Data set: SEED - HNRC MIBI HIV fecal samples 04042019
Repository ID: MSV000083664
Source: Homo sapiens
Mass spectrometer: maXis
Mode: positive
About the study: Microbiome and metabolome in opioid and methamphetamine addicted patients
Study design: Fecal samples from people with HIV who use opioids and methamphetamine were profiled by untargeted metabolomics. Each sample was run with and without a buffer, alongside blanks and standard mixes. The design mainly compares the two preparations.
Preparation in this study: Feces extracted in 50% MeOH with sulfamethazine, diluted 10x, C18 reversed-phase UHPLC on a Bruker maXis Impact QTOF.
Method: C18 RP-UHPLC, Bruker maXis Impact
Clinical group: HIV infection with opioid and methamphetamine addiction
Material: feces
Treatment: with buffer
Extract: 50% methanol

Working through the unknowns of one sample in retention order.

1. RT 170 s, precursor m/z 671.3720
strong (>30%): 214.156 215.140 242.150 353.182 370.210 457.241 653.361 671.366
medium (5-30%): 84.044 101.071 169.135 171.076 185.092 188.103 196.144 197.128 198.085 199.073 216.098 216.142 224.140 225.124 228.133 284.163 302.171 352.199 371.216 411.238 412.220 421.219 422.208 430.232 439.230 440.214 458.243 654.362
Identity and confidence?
Precursor loses H2O to 653.361. Fragments with one fitting formula: 171.076 C7H11N2O3+, 101.071 C4H9N2O+, 84.044 C4H6NO+. Tentative formulas, best first: C28H55N4O14+ (score 0.08, explains 96%).

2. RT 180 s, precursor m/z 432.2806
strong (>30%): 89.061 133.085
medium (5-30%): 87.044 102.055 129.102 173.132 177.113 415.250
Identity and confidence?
Likely Nonaethylene glycol, OCCOCCOCCOCCOCCOCCOCCOCCOCCO (C18H38O10, [M+NH4]+).
Possible structures for C18H38O10 [M+NH4]+ (probability): Nonaethylene glycol, OCCOCCOCCOCCOCCOCCOCCOCCOCCO (87%); none of these (13%)
Peaks: 177.113 C8H17O4+; 133.085 C6H13O3+; 89.061 C4H9O2+; 87.044 C4H7O2+

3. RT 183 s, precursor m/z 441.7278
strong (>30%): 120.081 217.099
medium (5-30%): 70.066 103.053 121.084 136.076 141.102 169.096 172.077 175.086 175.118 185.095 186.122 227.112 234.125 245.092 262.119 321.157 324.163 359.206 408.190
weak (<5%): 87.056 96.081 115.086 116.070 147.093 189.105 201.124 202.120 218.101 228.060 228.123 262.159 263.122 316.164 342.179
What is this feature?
Fragments with one fitting formula: 136.076 C8H10NO+, 120.081 C8H10N+, 70.066 C4H8N+. Commonly read as 120.081 (phenylalanine immonium), though other structures fit.

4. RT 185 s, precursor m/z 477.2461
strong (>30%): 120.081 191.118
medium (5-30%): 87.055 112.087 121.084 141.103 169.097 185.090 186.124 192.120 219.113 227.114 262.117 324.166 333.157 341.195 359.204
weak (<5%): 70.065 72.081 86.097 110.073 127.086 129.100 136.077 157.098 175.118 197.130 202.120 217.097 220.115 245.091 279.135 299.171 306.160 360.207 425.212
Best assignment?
Fragments with one fitting formula: 141.103 C7H13N2O+, 120.081 C8H10N+, 112.087 C5H10N3+, 87.055 C3H7N2O+. Commonly read as 120.081 (phenylalanine immonium), though other structures fit.

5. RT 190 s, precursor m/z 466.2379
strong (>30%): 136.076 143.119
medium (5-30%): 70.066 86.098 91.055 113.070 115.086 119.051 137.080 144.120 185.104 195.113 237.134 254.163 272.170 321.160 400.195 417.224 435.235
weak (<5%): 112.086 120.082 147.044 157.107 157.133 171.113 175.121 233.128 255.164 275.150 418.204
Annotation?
Fragments with one fitting formula: 143.119 C7H15N2O+, 136.076 C8H10NO+, 115.086 C5H11N2O+, 113.070 C5H9N2O+, 70.066 C4H8N+. Commonly read as 136.076 (tyrosine immonium), though other structures fit.

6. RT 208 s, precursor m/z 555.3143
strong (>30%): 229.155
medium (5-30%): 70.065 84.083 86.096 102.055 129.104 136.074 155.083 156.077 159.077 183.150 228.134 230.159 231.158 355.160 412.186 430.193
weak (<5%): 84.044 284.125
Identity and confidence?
Fragments with one fitting formula: 159.077 C6H11N2O3+, 156.077 C6H10N3O2+, 102.055 C4H8NO2+, 86.096 C5H12N+, 70.065 C4H8N+.

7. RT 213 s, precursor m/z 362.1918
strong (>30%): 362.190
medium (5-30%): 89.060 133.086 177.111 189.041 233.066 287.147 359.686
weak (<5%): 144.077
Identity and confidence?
Fragments with one fitting formula: 144.077 C5H10N3O2+, 133.086 C6H13O3+, 89.060 C4H9O2+. Commonly read as 133.086 (polyethylene glycol unit), 89.060 (polyethylene glycol unit), though other structures fit. Tentative formulas, best first: C15H28N3O7+ (score 0.09, explains 90%).

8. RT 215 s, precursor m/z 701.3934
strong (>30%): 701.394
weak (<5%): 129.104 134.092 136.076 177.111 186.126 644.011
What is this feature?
Ion formula probably C30H62NaO16+. This ion alone may not settle the call.

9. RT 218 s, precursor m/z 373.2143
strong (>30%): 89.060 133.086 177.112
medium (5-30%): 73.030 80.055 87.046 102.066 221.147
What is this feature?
Fragments with one fitting formula: 102.066 C3H8N3O+, 89.060 C4H9O2+. Commonly read as 89.060 (polyethylene glycol unit), though other structures fit.

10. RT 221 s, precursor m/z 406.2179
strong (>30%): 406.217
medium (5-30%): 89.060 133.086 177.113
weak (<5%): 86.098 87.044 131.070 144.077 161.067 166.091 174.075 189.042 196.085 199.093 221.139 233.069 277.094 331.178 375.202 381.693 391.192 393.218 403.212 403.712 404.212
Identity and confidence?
Fragments with one fitting formula: 144.077 C5H10N3O2+, 133.086 C6H13O3+, 89.060 C4H9O2+, 87.044 C4H7O2+. Commonly read as 133.086 (polyethylene glycol unit), 89.060 (polyethylene glycol unit), though other structures fit.

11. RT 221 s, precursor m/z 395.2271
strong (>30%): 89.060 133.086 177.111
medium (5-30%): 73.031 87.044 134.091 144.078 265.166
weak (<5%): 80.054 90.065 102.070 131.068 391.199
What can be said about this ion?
Likely magnesium adduct ion: MgC18H33N3O5+.

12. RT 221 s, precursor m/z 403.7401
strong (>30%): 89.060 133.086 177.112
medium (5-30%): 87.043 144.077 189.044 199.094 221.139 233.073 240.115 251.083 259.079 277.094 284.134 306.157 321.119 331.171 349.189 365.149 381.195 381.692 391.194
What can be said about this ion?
Fragments with one fitting formula: 89.060 C4H9O2+, 87.043 C4H7O2+. Commonly read as 89.060 (polyethylene glycol unit), though other structures fit.

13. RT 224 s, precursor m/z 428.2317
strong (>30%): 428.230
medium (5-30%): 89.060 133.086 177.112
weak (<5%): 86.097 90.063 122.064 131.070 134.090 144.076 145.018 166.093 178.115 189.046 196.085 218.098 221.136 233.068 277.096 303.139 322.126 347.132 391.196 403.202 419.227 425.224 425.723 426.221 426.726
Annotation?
Fragments with one fitting formula: 144.076 C5H10N3O2+, 133.086 C6H13O3+, 89.060 C4H9O2+, 86.097 C5H12N+. Commonly read as 133.086 (polyethylene glycol unit), 89.060 (polyethylene glycol unit), though other structures fit.

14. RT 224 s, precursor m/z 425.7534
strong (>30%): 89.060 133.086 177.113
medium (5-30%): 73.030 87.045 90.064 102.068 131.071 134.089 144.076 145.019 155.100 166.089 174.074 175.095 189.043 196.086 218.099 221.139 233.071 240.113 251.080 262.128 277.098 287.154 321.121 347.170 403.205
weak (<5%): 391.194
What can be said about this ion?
Fragments with one fitting formula: 131.071 C6H11O3+, 89.060 C4H9O2+, 87.045 C4H7O2+. Commonly read as 89.060 (polyethylene glycol unit), though other structures fit.

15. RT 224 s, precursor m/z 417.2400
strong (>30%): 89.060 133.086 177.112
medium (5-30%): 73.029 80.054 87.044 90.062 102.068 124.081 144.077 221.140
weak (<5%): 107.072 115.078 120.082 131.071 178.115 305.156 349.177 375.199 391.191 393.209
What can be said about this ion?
Likely magnesium adduct ion: MgC13H37N4O9+.

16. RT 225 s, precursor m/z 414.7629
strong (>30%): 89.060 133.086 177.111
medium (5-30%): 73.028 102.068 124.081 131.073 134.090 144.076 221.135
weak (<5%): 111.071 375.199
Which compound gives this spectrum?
Fragments with one fitting formula: 144.076 C5H10N3O2+, 89.060 C4H9O2+, 73.028 C3H5O2+. Commonly read as 89.060 (polyethylene glycol unit), though other structures fit.
